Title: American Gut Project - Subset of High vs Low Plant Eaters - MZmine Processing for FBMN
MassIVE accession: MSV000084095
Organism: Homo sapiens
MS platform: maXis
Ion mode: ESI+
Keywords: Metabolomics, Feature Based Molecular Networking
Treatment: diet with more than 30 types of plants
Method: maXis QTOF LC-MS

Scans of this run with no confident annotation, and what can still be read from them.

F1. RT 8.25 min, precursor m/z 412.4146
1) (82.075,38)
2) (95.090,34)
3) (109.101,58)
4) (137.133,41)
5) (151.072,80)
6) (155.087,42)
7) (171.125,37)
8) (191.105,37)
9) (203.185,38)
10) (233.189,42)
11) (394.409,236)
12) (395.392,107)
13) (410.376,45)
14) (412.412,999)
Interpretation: Ion formula probably C26H54NO2+.

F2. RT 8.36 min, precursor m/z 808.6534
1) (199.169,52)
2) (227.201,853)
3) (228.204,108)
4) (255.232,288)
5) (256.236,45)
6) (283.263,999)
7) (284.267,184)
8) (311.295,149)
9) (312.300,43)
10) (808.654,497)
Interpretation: Tentatively CCCCCCCCCCCCCCCC(=O)OCCOCCOCCOCCOCCOCCOCCOCCOC(=O)CCCCCCCCCCC or a related isomer (C44H86O11, [M+NH4]+). Likely class: Glycerolipids. (p = 0.52).
Ranked candidates for C44H86O11 [M+NH4]+: CCCCCCCCCCCCCCCC(=O)OCCOCCOCCOCCOCCOCCOCCOCCOC(=O)CCCCCCCCCCC, p=0.33; CCCCCCCCCCCCCCCCCC(=O)OCCOCCOCCOCCOCCOCCOCCOCCOC(=O)CCCCCCCCC, p=0.04; CCCCCCCCCCCCCC(=O)OCCOCCOCCOCCOCCOCCOCCOCCOC(=O)CCCCCCCCCCCCC (in silico), p=0.03; none of these, p=0.60

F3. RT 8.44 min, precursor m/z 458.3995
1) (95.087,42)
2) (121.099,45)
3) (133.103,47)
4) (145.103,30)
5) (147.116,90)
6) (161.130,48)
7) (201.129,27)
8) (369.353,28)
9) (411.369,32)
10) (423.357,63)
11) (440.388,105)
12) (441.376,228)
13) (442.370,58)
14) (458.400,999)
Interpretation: Mass differences fit H2O to 440.388. Ion formula probably C30H52NO2+.

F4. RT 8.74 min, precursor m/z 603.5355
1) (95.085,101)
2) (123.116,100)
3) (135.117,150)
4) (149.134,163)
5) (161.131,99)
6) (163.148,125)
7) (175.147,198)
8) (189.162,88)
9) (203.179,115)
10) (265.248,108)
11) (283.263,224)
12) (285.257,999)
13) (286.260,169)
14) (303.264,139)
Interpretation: By mass alone: 163.148 C12H19+, 135.117 C10H15+, 95.085 C7H11+. Formula candidates: C39H71O4+ (65% of fragment height). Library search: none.

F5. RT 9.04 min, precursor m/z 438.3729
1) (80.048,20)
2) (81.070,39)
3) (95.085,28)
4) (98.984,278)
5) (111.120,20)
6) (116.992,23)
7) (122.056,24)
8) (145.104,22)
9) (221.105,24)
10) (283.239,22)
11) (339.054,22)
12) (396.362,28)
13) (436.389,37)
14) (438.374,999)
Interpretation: By mass alone: 81.070 C6H9+. No confident formula. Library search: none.

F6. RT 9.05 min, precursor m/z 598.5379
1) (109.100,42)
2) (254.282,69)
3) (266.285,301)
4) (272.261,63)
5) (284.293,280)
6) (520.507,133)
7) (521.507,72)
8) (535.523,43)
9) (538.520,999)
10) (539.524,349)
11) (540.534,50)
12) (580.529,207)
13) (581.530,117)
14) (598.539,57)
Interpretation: Composition C36H72NO5+; not identified further.

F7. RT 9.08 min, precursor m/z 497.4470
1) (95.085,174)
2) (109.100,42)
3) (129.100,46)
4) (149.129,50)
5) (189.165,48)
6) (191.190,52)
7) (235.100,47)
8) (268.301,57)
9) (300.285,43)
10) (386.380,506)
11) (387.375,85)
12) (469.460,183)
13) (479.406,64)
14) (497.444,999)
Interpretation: By mass alone: 109.100 C8H13+, 95.085 C7H11+. No confident formula. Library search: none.

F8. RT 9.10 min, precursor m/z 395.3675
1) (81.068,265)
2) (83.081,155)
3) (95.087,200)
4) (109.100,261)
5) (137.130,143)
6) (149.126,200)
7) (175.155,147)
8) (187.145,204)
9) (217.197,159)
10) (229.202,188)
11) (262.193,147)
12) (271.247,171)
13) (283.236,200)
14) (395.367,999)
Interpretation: Ion formula probably C29H47+. Much of the strong signal is not assigned to this ion.

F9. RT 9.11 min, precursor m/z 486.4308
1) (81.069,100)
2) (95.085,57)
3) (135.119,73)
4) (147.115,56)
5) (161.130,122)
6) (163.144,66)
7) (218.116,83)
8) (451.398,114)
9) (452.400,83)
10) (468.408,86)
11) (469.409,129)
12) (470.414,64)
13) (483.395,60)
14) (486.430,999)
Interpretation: By mass alone: 95.085 C7H11+, 81.069 C6H9+. No confident formula. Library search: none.

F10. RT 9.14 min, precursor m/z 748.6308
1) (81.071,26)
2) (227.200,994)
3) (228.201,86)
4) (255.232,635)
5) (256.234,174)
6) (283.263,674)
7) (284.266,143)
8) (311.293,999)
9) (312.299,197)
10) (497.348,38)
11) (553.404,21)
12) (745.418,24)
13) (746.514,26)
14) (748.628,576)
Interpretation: Formula candidates: C41H87N3O6P+ (67% of fragment height). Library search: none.

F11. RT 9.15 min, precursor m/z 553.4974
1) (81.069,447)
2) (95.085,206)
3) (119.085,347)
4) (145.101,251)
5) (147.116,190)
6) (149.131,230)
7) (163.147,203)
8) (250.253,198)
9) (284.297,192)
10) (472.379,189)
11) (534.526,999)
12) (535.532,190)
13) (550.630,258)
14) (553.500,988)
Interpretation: By mass alone: 145.101 C11H13+, 119.085 C9H11+, 81.069 C6H9+. No confident formula. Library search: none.

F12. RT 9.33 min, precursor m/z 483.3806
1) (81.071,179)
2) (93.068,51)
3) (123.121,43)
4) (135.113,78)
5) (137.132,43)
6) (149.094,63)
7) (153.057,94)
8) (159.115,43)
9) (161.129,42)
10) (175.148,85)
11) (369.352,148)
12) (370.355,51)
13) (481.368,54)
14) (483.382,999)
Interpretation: Ion formula probably C32H51O3+. A better scan would help confirm this.

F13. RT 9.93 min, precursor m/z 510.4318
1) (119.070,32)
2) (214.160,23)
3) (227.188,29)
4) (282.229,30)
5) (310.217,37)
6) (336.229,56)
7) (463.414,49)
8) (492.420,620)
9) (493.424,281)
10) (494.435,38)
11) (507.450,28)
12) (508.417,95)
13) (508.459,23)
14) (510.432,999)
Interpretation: Mass differences fit H2O to 492.420. By mass alone: 119.070 C5H11O3+. No confident formula. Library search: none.

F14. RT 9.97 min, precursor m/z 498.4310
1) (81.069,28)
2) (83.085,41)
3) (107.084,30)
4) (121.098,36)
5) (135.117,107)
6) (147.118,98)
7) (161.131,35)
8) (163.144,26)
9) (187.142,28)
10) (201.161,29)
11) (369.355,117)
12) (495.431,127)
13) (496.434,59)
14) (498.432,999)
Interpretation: Likely formula C33H55NO2 ([M+H]+, ion C33H56NO2+).

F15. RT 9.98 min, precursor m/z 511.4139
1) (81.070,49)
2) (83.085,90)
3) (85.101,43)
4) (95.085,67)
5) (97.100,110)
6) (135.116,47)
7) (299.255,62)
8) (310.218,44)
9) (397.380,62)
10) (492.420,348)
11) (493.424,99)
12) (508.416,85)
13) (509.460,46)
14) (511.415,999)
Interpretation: Ion formula probably C34H55O3+.

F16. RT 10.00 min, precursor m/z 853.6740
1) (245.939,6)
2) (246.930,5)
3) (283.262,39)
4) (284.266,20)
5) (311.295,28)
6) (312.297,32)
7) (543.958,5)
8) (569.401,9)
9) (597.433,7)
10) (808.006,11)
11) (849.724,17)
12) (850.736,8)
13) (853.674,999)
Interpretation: Composition C48H94NaO10+; not identified further. This ion alone may not settle the call.

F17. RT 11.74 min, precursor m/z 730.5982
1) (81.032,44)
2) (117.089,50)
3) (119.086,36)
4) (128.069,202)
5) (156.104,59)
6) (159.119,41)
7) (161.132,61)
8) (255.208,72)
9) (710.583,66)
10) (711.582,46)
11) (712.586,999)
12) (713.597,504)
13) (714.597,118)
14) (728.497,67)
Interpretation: Mass differences fit H2O to 712.586. By mass alone: 161.132 C12H17+. No confident formula. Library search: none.

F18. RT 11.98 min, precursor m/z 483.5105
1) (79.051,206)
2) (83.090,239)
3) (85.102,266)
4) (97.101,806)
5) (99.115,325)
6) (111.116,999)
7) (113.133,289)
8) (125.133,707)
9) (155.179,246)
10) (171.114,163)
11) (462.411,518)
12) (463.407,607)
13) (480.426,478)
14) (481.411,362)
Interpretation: By mass alone: 155.179 C11H23+, 97.101 C7H13+. No confident formula. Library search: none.

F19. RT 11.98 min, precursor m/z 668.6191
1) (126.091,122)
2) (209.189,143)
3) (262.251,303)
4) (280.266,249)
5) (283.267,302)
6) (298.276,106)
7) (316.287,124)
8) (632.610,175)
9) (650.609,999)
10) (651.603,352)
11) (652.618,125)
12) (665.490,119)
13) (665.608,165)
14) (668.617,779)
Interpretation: Mass differences fit H2O to 650.609. Likely the lipid Cer 41:1;O4 (C41H81NO5, [M+H]+).

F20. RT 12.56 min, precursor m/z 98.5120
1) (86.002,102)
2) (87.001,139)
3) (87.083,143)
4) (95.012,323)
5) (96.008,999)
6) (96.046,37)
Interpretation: No confident formula. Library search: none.

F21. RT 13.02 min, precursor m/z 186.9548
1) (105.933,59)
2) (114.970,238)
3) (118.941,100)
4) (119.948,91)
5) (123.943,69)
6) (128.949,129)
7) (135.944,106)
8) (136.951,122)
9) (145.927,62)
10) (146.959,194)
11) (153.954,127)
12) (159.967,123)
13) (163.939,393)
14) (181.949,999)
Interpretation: Likely inorganic or metal-containing ion. (p = 0.80)
